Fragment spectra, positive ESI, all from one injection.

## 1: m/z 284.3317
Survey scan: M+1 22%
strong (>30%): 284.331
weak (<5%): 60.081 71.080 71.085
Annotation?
[M]+ of C19H42N; probably cetrimonium, CCCCCCCCCCCCCCCC[N+](C)(C)C or a near isomer. Class: Organonitrogen compounds. Confidence 0.80. tR 85 s. CE 30.
Peaks: 284.331 precursor; 71.085 C5H11+; 60.081 C3H10N+
Chance of each structure for C19H42N [M]+: cetrimonium, CCCCCCCCCCCCCCCC[N+](C)(C)C 0.80; trimethyl(4,8,12-trimethyltridecyl)azanium, CC(C)CCCC(C)CCCC(C)CCC[N+](C)(C)C 0.04; none of these 0.16

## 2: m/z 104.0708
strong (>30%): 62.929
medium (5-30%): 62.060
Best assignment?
Composition C4H10NO2+; not identified further. Another ion of the same compound would help confirm this. Some main peaks are unassigned, so the spectrum may be mixed. The spectrum may be mixed. tR 96 s. CE 30.

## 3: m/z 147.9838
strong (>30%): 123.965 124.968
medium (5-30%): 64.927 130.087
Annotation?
Reads as inorganic or metal-containing ion. Confidence 0.80. tR 96 s. CE 30.

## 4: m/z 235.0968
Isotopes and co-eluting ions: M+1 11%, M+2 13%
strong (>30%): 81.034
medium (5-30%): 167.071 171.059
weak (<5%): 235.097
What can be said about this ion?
C13H15O4+; most likely C13H14O4 as [M+H]+. No structure assigned. Confidence 0.88. tR 96 s. CE 30.
Peaks: 235.097 precursor; 167.071 C9H11O3+ loss of C4H4O; 81.034 C5H5O+

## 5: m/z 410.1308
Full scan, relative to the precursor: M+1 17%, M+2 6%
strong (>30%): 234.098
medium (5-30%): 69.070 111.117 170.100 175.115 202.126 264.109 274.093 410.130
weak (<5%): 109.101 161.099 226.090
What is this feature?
Losses from the precursor: C6H8O6 to 234.098. Small ions: 111.117 C8H15+, 69.070 C5H9+. Tentative formulas, best first: C16H28NO7S2+ (score 0.14, explains 92%). tR 86 s. CE 30.

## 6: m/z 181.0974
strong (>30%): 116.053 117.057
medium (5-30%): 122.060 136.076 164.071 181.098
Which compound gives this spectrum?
Best ion formula, uncertain: C9H13N2O2+. The call may need more than this one scan. Confidence 0.83. The spectrum may be mixed. tR 86 s. CE 30.
Peaks: 181.098 precursor; 164.071 C9H10NO2+ loss of NH3; 136.076 C8H10NO+ loss of CH3NO; 122.060 C7H8NO+ loss of C2H5NO; 117.057 C8H7N+•

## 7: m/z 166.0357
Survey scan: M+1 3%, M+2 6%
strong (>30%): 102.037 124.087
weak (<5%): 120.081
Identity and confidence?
Best ion formula, uncertain: C5H12NOS2+. Confidence 0.57. tR 91 s. CE 30.
Peaks: 102.037 C4H8NS+ loss of CH4OS
Chance of each structure for C5H11NOS2 [M+H]+: 4-methylsulfinylbutanethioamide, CS(=O)CCCC(N)=S 0.19; N-[3-[(R)-methylsulfinyl]propyl]methanethioamide, CS(=O)CCCNC=S 0.04; CCCNC(=S)[S+](C)[O-] (in silico) 0.03; none of these 0.74

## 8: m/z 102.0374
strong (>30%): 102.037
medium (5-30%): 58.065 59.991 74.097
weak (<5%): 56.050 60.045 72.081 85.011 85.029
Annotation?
C4H8NS+; most likely C4H7NS as [M+H]+. No structure assigned. Confidence 0.93. The spectrum may be mixed. tR 94 s. CE 30.
Peaks: 102.037 precursor; 85.011 C4H5S+ loss of NH3; 59.991 CH2NS+ loss of C3H6; 58.065 C3H8N+ loss of CS; 56.050 C3H6N+ loss of CH2S
Chance of each structure for C4H7NS [M+H]+: Propyl isothiocyanate, CCCN=C=S 0.09; Pyrrolidine-2-thione, S=C1CCCN1 0.04; none of these 0.87

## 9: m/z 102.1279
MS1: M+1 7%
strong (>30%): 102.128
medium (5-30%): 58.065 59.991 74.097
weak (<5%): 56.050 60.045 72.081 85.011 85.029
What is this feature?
Composition C6H16N+; not identified further. tR 91 s. CE 30.

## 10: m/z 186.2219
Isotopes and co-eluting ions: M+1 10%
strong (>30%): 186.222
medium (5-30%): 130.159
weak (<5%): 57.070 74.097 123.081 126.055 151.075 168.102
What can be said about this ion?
Composition C12H28N+; not identified further. tR 92 s. CE 30.

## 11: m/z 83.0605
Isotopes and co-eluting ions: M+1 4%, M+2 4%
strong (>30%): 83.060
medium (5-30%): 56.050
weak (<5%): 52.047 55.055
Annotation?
C4H7N2+; most likely C4H6N2 as [M+H]+. No structure assigned. Confidence 0.89. tR 93 s. CE 30.
Peaks: 83.060 precursor; 56.050 C3H6N+ loss of HCN
Chance of each structure for C4H6N2 [M+H]+: Fomepizole, Cc1cn[nH]c1 0.18; 1-Methylimidazole, Cn1ccnc1 0.07; 2-Methylimidazole, Cc1ncc[nH]1 0.06; none of these 0.69

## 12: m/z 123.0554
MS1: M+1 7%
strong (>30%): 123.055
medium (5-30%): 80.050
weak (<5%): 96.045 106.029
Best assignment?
[M+H]+ of C6H6N2O; probably Nicotinamide, NC(=O)c1cccnc1 or a near isomer. Class: Pyridines and derivatives. Confidence 0.71. tR 91 s. CE 30.
Peaks: 123.055 precursor; 106.029 C6H4NO+ loss of NH3; 96.045 C5H6NO+ loss of HCN; 80.050 C5H6N+ loss of HNCO
Chance of each structure for C6H6N2O [M+H]+: Nicotinamide, NC(=O)c1cccnc1 0.44; none of these 0.56

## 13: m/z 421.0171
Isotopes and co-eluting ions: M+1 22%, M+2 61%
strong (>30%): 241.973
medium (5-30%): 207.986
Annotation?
Reads as inorganic or metal-containing ion. Confidence 0.80. tR 88 s. CE 30.

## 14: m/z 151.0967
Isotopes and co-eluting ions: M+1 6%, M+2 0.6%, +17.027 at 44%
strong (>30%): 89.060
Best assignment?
Likely Triethylene glycol, OCCOCCOCCO (C6H14O4, [M+H]+). Class: Organooxygen compounds. Confidence 0.73. tR 85 s. CE 30.
Peaks: 89.060 C4H9O2+ (piece *CCOCCO)
Chance of each structure for C6H14O4 [M+H]+: Triethylene glycol, OCCOCCOCCO 0.73; none of these 0.27

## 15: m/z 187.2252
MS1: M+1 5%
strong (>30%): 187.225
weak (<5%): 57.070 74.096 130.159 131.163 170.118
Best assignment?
Composition C12H28N+; not identified further. The selected precursor is its M+1 isotope peak. tR 95 s. CE 30.

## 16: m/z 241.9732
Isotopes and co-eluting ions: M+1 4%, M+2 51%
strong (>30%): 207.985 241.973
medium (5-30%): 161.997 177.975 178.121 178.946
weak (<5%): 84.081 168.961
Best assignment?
Reads as inorganic or metal-containing ion. Confidence 0.80. tR 87 s. CE 30.

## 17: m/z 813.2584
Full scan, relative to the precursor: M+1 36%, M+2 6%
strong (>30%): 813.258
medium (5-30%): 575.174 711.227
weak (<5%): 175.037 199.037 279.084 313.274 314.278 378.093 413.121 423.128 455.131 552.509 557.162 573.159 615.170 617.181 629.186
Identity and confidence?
C38H46NaO18+; most likely C38H46O18 as [M+Na]+. No structure assigned. Another ion of the same compound would help confirm this. Confidence 0.89. tR 97 s. CE 30.
Peaks: 813.258 precursor; 711.227 C34H40NaO15+; 575.174 C26H32NaO13+; 573.159 C26H30NaO13+; 557.162 C26H30NaO12+; 455.131 C22H24NaO9+; 423.128 C20H23O10+; 413.121 C20H22NaO8+; 313.274 C19H37O3+; 279.084 C12H16NaO6+; 199.037 C10H8NaO3+; 175.037 C8H8NaO3+

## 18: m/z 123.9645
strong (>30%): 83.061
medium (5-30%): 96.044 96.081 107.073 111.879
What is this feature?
No annotation. The spectrum may be mixed. tR 95 s. CE 30.

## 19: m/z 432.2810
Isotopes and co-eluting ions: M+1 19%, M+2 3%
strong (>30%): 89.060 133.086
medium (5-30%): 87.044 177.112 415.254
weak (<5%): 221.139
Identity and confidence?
Likely Nonaethylene glycol, OCCOCCOCCOCCOCCOCCOCCOCCOCCO (C18H38O10, [M+NH4]+). Confidence 0.88. tR 84 s. CE 30.
Peaks: 415.254 C18H39O10+ loss of NH3; 221.139 C10H21O5+ (piece *CCOCCOCCOCCOCCO); 177.112 C8H17O4+ (piece *CCOCCOCCOCCO); 133.086 C6H13O3+ (piece *CCOCCOCCO); 89.060 C4H9O2+ (piece *CCOCCO); 87.044 C4H7O2+
Chance of each structure for C18H38O10 [M+NH4]+: Nonaethylene glycol, OCCOCCOCCOCCOCCOCCOCCOCCOCCO 0.88; none of these 0.12

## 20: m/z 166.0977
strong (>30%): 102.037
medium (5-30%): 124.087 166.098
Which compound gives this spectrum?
C8H12N3O+; most likely C8H11N3O as [M+H]+. No structure assigned. Some main peaks are unassigned, so the spectrum may be mixed. The spectrum may be mixed. tR 93 s. CE 30.

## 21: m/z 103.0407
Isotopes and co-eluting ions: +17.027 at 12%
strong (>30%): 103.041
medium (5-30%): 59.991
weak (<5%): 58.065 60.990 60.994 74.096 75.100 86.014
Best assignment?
C4H8NS+; most likely C4H7NS as [M+H]+. No structure assigned. The selected precursor is its M+1 isotope peak. Confidence 0.87. tR 92 s. CE 30.

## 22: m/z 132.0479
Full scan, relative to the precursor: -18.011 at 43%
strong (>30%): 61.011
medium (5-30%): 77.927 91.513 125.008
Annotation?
Composition C5H10NOS+; not identified further. Confidence 0.99. tR 89 s. CE 30.
Peaks: 61.011 C2H5S+ loss of C3H5NO

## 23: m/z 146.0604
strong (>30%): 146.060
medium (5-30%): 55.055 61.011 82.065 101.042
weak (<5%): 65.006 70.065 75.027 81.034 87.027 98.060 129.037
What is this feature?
Best ion formula, uncertain: C9H8NO+. The spectrum may be mixed. tR 88 s. CE 30.

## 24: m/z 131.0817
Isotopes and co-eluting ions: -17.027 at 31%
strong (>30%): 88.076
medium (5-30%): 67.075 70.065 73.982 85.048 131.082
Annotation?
C5H11N2O2+; most likely C5H10N2O2 as [M+H]+. No structure assigned. Confidence 0.86. tR 87 s. CE 30.
Peaks: 131.082 precursor; 88.076 C4H10NO+ loss of HNCO; 70.065 C4H8N+ loss of CH3NO2

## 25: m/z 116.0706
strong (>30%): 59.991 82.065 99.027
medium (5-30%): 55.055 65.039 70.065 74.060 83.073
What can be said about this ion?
Composition C5H10NO2+; not identified further. The spectrum may be mixed. tR 88 s. CE 30.

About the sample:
Source: Arabidopsis thaliana
Mass spectrometer: Thermo Q Exactive HF hybrid Orbitrap
Material: plant tissue
Method: HILIC amide, positive mode
Study: Arabidopsis Nit1 knockout metabolomics
